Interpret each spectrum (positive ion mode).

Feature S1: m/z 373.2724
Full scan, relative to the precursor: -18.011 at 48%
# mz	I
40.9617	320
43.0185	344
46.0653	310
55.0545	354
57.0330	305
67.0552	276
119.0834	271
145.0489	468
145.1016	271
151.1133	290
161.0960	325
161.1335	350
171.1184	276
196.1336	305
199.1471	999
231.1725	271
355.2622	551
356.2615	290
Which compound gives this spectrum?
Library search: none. Formula: undetermined. Mass differences fit H2O to 355.2622. By mass alone: 145.0489 C6H9O4+, 57.0330 C3H5O+, 55.0545 C4H7+, 46.0653 C2H8N+. Elutes at 615 s. Collision energy 20.

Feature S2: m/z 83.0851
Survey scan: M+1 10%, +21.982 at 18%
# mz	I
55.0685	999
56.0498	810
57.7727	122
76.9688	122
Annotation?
Best ion formula, uncertain: C6H11+. May be an in-source fragment. Some main peaks are unassigned, so the spectrum may be mixed. Elutes at 613 s. Collision energy 20.

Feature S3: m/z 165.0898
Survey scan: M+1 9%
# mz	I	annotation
43.0181	999	C2H3O+
51.0224	606	C4H3+
56.0617	539
67.0527	719
81.0691	618	C6H9+ (C4H4O2 lost)
94.0725	460
119.0855	719	C9H11+ (CH2O2 lost)
165.0923	460	precursor
Which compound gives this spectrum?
Best ion formula, uncertain: C10H13O2+. May be an in-source fragment. (p = 0.67). Elutes at 619 s. Collision energy 20.

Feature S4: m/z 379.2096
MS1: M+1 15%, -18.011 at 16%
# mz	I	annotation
53.0382	85	C4H5+
55.0176	157	C3H3O+
55.0546	168	C4H7+
130.0715	92
133.1024	70
136.0515	81
152.0791	104
154.0606	271
155.0677	98
169.0851	107	C9H13O3+
177.1260	74	C12H17O+
180.1006	88
182.0557	115	C9H10O4+•
195.1378	78	C12H19O2+
197.0798	999	C10H13O4+
198.0846	146
361.2331	67
372.1526	69
Best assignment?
[M+H]+ of C21H30O6; best candidate, uncertain: CCCCCCCCCC(=CC1=C(C)C(=O)C(OC)=C(OC)C1=O)C(=O)O. Likely class: Prenol lipids. (p = 0.62). Elutes at 619 s. Collision energy 20.
Candidates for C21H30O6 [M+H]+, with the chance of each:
- CCCCCCCCCC(=CC1=C(C)C(=O)C(OC)=C(OC)C1=O)C(=O)O 62%
- not listed 38%

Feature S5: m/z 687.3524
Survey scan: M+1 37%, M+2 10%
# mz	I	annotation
57.0700	24
163.0009	23
199.0194	150
217.0313	34
355.1702	999	C16H28NaO7+
356.1743	183
357.1775	25
What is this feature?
Best ion formula, uncertain: C32H56NaO14+. (p = 0.86). Elutes at 613 s. Collision energy 20.

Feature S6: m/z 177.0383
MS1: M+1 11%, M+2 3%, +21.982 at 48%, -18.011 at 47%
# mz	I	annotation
41.0387	492	C3H5+
53.0390	835	C4H5+
54.0148	134
57.0334	522	C3H5O+
65.0373	805
69.0703	999
91.0553	611
Annotation?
Best ion formula, uncertain: C6H9O6+. (p = 0.78). Elutes at 614 s. Collision energy 20.

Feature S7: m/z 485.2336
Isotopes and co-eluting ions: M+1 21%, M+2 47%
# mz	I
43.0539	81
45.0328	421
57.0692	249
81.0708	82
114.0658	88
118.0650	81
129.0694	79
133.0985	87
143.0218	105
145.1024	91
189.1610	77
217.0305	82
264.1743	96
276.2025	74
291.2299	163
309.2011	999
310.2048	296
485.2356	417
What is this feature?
Best ion formula, uncertain: C22H38NaO10+. Elutes at 621 s. Collision energy 20.

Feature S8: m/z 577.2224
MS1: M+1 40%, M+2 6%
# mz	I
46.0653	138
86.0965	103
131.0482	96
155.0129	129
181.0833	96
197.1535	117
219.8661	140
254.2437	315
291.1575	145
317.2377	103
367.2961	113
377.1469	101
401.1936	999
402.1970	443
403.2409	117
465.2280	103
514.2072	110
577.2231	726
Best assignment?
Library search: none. Formula: undetermined. By mass alone: 86.0965 C5H12N+, 46.0653 C2H8N+. Elutes at 619 s. Collision energy 20.

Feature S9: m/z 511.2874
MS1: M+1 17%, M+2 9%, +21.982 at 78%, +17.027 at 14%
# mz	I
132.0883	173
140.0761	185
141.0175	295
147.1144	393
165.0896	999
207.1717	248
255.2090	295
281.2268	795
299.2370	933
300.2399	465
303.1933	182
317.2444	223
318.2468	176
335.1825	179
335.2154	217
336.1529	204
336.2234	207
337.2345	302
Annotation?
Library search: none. Formula: undetermined. Elutes at 619 s. Collision energy 20.

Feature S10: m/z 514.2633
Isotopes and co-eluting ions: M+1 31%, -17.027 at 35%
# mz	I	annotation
43.0537	75	C3H7+
45.0328	95	C2H5O+
69.0328	60	C4H5O+
109.1008	76	C8H13+
123.1168	64	C9H15+
137.0944	68
160.1202	50
165.0908	999	C10H13O2+
166.0925	104
187.0724	51
191.1051	58	C12H15O2+
319.2346	51
321.0897	56
321.2048	209	C19H29O4+
322.0849	50
322.2060	57
338.2350	61
469.2818	50
Which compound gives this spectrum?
Ion C25H40NO10+, likely [M+NH4]+ of C25H36O10; structure open. A better scan would help confirm this. (p = 0.71). Elutes at 619 s. Collision energy 20.
Candidates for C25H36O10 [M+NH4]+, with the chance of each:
- alpha-CMBHC glucuronide, Cc1c(C)c2c(c(C)c1OC1OC(C(=O)O)C(O)C(O)C1O)CCC(C)(CCCC(C)C(=O)O)O2 11%
- not listed 89%

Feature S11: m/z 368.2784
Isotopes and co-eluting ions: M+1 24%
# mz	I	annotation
41.0379	360	C3H5+
43.0177	235	C2H3O+
45.0333	306	C2H5O+
45.0567	272
55.0536	266	C4H7+
57.0331	209	C3H5O+
57.0688	420	C4H9+
60.0799	249	C3H10N+
69.0696	599	C5H9+
85.0278	380	C4H5O2+
97.1000	276	C7H13+
145.0661	182
164.9673	209
165.0686	202	C13H9+
192.1060	269
210.1408	178
235.0922	172
368.2799	999	precursor
What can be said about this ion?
Best ion formula, uncertain: C21H38NO4+. (p = 0.80). Elutes at 614 s. Collision energy 20.

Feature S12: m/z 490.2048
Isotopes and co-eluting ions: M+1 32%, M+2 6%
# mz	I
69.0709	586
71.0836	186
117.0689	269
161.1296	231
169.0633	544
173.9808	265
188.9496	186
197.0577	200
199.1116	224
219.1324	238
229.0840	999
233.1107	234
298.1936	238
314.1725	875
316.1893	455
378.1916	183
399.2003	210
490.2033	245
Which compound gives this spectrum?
Best ion formula, uncertain: C25H32NO9+. Elutes at 615 s. Collision energy 20.

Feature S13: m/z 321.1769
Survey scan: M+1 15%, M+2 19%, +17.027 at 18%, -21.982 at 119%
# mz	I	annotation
43.0175	163	C2H3O+
43.0538	230	C3H7+
55.0187	133
55.0539	365	C4H7+
109.1002	95	C8H13+
119.0836	159
122.0728	73
130.0505	131	C6H7N2Na+•
130.9762	76
138.0642	80
147.0737	144
147.1164	107	C11H15+
165.0902	999	C10H13O2+
166.0935	74
169.0888	103	C12H11N+•
224.0241	74
267.1712	82
321.1765	268	precursor
Identity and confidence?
Best ion formula, uncertain: C15H26N2NaO4+. Another ion of the same compound would help confirm this. (p = 0.77). Elutes at 617 s. Collision energy 20.

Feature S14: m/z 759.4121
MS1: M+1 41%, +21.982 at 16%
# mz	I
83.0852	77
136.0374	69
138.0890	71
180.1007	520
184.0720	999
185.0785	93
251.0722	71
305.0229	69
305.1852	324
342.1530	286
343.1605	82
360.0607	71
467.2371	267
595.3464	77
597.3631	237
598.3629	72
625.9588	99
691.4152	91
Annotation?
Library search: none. Formula: undetermined. By mass alone: 83.0852 C6H11+. Elutes at 618 s. Collision energy 20.

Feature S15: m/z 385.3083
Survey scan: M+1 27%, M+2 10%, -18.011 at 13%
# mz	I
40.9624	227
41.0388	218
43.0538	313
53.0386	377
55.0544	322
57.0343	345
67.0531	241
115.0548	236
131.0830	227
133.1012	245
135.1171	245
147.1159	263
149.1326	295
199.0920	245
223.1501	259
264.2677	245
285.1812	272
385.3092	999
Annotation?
Best ion formula, uncertain: C26H41O2+. May be an in-source fragment. Elutes at 615 s. Collision energy 20.

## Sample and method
Sample origin: Homo sapiens
Acquired on: Bruker TIMS tof MS
Sample: extract: FASP residue (concentrate); material: urine; chromatography: Reversed phase; Bruker Intensity Solo 1.8 C18-2 (2.1 × 100 mm 1.8 μm 90 Å)
Data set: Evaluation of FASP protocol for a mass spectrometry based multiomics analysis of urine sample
